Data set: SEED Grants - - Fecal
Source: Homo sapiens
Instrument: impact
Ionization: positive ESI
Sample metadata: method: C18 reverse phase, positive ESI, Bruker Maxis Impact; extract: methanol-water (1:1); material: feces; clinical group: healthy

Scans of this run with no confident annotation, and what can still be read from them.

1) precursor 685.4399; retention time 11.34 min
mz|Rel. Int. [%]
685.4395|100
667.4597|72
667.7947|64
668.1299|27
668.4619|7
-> Ion formula probably C42H63NaO4P+. Another ion of the same compound would help confirm this. Some main peaks are unassigned, so the spectrum may be mixed.

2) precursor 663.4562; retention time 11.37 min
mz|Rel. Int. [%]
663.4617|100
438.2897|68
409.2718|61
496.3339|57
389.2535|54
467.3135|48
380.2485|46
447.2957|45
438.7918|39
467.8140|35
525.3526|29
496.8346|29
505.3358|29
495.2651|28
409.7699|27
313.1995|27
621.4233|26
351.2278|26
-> Ion formula probably C42H64O4P+. A better scan would help confirm this.

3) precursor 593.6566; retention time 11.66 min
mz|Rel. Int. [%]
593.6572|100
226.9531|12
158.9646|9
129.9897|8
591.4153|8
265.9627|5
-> Reads as inorganic or metal-containing ion.
